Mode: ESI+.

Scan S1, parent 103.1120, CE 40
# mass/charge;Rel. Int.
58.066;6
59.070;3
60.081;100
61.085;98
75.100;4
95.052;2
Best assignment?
Best ion formula, uncertain: C6H15O+. Another ion of the same compound would help confirm this. The spectrum may be mixed. RT = 7.4 min

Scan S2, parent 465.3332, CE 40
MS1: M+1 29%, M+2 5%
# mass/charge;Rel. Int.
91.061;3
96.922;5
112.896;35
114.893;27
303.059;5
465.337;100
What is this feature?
Ion formula C26H50KO4+; adduct and structure open. Another ion of the same compound would help confirm this. RT = 7.5 min

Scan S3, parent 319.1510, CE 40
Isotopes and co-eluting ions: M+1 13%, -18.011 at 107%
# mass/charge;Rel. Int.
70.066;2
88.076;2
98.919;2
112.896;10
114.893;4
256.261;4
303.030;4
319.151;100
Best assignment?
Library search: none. No formula scored well. Low-mass fragments fit 88.076 C4H10NO+, 70.066 C4H8N+. RT = 7.4 min

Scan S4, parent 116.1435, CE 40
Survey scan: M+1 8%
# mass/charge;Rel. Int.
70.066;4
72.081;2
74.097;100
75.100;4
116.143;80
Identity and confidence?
C7H18N+; most likely C7H17N as [M+H]+. No structure assigned. Likely class: Organonitrogen compounds. (p = 0.89). RT = 7.4 min.
Possible structures for C7H17N [M+H]+ (probability): Butylisopropylamine, CCCCNC(C)C, p=0.17; methanidyl(dipropyl)azanium, [CH2-][NH+](CCC)CCC, p=0.03; not listed, p=0.80
Peak formulas, by exact mass: 74.097 C4H12N+ (loss of C3H6); 116.143 C7H18N+ (precursor)

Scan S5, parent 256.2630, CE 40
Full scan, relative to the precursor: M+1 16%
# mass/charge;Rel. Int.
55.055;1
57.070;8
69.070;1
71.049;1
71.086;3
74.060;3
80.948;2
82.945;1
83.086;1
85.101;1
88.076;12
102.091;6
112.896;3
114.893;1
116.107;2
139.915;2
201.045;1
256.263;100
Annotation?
[M+H]+ of C16H33NO; probably Palmitamide, CCCCCCCCCCCCCCCC(N)=O or a near isomer. Likely class: Fatty Acyls. (p = 0.86). RT = 7.4 min.
Possible structures for C16H33NO [M+H]+ (probability): Palmitamide, CCCCCCCCCCCCCCCC(N)=O, p=0.86; not listed, p=0.14
Peak formulas, by exact mass: 55.055 C4H7+; 57.070 C4H9+ (loss of C12H25NO); 69.070 C5H9+ (loss of C11H25NO); 71.049 C4H7O+ (loss of C12H27N); 71.086 C5H11+ (loss of C11H23NO); 74.060 C3H8NO+ (loss of C13H26); 83.086 C6H11+ (loss of C10H23NO); 85.101 C6H13+ (loss of C10H21NO); 88.076 C4H10NO+ (loss of C12H24); 102.091 C5H12NO+ (loss of C11H22); 116.107 C6H14NO+ (loss of C10H20); 256.263 C16H34NO+ (precursor)

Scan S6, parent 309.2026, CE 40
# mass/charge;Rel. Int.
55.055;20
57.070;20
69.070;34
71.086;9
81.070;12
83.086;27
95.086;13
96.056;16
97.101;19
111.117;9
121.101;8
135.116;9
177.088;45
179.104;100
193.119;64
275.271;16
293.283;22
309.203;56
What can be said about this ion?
Best ion formula, uncertain: C16H30NaO4+. The call may need more than this one scan. (p = 0.62). RT = 7.4 min.
Peak formulas, by exact mass: 55.055 C4H7+; 57.070 C4H9+; 69.070 C5H9+; 71.086 C5H11+; 81.070 C6H9+; 83.086 C6H11+; 95.086 C7H11+; 97.101 C7H13+; 111.117 C8H15+ (loss of C8H15NaO4); 121.101 C9H13+ (loss of C7H17NaO4); 135.116 C10H15+ (loss of C6H15NaO4); 179.104 C9H16NaO2+ (loss of C7H14O2); 193.119 C10H18NaO2+ (loss of C6H12O2); 309.203 C16H30NaO4+ (precursor)

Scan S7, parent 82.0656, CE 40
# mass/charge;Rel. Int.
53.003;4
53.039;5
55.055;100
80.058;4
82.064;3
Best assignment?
Best ion formula, uncertain: C5H8N+. (p = 0.64). RT = 7.4 min.
Peak formulas, by exact mass: 53.039 C4H5+ (loss of CH3N); 55.055 C4H7+ (loss of HCN)

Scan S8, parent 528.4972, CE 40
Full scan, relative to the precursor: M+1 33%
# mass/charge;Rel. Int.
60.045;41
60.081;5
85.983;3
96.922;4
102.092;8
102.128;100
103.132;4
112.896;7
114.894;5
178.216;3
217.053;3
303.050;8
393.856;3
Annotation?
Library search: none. Candidate ion formulas, none certain: C32H66NO4+, score 0.85. Low-mass fragments fit 102.128 C6H16N+, 60.045 C2H6NO+. RT = 7.4 min

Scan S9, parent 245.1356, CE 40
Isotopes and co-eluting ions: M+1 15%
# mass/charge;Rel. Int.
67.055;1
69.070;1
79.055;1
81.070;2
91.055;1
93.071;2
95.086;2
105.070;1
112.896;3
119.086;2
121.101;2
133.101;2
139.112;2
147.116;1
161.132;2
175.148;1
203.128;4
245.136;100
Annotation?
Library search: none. No formula scored well. Low-mass fragments fit 133.101 C10H13+, 121.101 C9H13+, 119.086 C9H11+, 105.070 C8H9+, 95.086 C7H11+, 93.071 C7H9+, 91.055 C7H7+, 81.070 C6H9+, 79.055 C6H7+, 69.070 C5H9+. RT = 7.5 min

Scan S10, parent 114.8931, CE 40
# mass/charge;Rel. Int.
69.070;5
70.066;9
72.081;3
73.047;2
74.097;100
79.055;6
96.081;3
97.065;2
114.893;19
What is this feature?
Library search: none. No formula scored well. RT = 7.5 min

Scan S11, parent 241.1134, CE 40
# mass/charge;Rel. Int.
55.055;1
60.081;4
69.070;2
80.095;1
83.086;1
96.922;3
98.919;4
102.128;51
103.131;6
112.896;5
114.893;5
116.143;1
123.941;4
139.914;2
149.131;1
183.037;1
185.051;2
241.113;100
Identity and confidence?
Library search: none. No formula scored well. Low-mass fragments fit 60.081 C3H10N+. The spectrum may be mixed. RT = 7.4 min

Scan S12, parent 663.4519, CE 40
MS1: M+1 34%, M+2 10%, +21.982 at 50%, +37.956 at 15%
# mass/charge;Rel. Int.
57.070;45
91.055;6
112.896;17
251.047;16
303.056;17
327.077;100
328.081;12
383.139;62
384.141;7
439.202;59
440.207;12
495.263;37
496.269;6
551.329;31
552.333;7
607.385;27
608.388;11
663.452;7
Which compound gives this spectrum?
Best ion formula, uncertain: C42H64O4P+. The call may need more than this one scan. RT = 7.4 min

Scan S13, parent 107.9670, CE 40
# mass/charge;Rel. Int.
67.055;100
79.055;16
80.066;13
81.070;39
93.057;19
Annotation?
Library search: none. No formula scored well. RT = 7.4 min

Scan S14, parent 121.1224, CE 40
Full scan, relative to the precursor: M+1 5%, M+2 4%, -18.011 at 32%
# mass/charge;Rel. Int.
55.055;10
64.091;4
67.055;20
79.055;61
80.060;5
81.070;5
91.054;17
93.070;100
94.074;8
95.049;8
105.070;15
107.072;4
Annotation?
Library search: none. No formula scored well. RT = 7.4 min

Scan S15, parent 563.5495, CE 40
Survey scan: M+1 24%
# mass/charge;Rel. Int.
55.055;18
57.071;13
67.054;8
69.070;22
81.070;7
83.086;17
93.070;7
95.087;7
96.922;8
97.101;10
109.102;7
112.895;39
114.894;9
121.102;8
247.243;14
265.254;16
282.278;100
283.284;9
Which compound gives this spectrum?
Ion formula C36H71N2O2+; adduct and structure open. RT = 7.5 min

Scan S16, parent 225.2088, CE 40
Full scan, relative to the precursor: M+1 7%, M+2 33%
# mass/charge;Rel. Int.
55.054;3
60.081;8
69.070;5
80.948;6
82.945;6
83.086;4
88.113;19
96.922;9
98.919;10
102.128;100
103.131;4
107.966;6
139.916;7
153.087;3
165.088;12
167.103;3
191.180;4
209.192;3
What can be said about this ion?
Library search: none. No formula scored well. Low-mass fragments fit 102.128 C6H16N+, 88.113 C5H14N+. RT = 7.4 min

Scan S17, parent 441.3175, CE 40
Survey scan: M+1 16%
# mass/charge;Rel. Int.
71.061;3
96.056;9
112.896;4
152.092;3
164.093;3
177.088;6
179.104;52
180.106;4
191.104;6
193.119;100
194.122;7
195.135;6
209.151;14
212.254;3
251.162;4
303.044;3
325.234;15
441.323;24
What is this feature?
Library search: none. Candidate ion formulas, none certain: C21H41N6O4+, score 0.32. Low-mass fragments fit 96.056 C4H6N3+. RT = 7.4 min

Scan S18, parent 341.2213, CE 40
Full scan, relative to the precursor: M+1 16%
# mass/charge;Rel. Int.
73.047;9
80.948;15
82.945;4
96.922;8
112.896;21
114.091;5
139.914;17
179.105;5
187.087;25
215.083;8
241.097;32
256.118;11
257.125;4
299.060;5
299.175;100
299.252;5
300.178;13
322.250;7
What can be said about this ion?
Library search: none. No formula scored well. Precursor loses C3H6 to 299.175. Low-mass fragments fit 114.091 C6H12NO+. RT = 7.4 min

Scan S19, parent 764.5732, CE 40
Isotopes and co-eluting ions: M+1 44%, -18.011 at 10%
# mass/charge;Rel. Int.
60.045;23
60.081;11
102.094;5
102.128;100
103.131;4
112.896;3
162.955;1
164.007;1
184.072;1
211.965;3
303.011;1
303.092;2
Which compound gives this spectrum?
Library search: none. No formula scored well. Low-mass fragments fit 102.128 C6H16N+, 60.081 C3H10N+, 60.045 C2H6NO+. RT = 7.4 min

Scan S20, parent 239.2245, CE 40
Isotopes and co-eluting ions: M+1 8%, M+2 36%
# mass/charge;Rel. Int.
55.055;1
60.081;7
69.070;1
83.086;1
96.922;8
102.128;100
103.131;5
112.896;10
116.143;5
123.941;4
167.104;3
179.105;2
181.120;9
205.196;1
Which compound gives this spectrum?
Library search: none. No formula scored well. Low-mass fragments fit 116.143 C7H18N+, 102.128 C6H16N+, 60.081 C3H10N+. RT = 7.4 min

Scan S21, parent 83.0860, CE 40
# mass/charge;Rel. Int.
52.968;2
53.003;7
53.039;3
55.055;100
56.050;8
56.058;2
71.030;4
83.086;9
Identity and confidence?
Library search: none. No formula scored well. Precursor loses C2H4 to 55.055. Low-mass fragments fit 55.055 C4H7+. The spectrum may be mixed. RT = 7.4 min

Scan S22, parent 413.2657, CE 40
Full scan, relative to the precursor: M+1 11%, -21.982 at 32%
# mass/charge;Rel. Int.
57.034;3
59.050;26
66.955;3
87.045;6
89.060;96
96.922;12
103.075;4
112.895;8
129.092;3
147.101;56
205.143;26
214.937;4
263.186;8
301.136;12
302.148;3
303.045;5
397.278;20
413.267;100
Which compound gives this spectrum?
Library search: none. Candidate ion formulas, none certain: C24H38NaO4+, score 0.32. Low-mass fragments fit 147.101 C7H15O3+, 89.060 C4H9O2+, 87.045 C4H7O2+, 59.050 C3H7O+. RT = 7.5 min

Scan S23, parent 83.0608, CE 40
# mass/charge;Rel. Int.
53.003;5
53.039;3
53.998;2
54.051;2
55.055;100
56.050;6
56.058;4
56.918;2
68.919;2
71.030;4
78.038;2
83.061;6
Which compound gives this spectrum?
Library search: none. No formula scored well. Low-mass fragments fit 56.050 C3H6N+, 55.055 C4H7+. The spectrum may be mixed. RT = 7.5 min

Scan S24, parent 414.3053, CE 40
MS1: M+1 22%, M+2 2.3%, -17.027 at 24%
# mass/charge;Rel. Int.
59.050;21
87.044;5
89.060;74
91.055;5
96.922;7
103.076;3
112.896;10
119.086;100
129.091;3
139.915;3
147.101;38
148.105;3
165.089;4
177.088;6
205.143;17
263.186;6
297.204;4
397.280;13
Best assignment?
C19H44NO8+; most likely C19H40O8 as [M+NH4]+. No structure assigned. (p = 0.77). RT = 7.5 min.
Peak formulas, by exact mass: 59.050 C3H7O+; 87.044 C4H7O2+; 89.060 C4H9O2+; 91.055 C7H7+; 119.086 C9H11+; 147.101 C7H15O3+; 205.143 C10H21O4+; 397.280 C19H41O8+ (loss of NH3)

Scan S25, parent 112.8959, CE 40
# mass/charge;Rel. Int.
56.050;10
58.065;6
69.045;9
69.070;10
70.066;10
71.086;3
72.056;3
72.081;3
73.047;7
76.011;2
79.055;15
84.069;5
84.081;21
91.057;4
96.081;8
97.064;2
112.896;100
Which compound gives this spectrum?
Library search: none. No formula scored well. RT = 7.4 min

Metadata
Organism or sample type: Homo sapiens
Instrument: Thermo Q Exactive HF-X Orbitrap
Material: gastric cancer cells
Strain: SNU-668 Erastin-resistant
Method: positive ion mode
Genotype: ESRP1 knockdown (shRNA)
Run details: treatment: Knockout; chromatography: Reversed phase; ACQUITY UPLC HSS T3 (100 x 2.1 mm, 1.8 µm)
Title: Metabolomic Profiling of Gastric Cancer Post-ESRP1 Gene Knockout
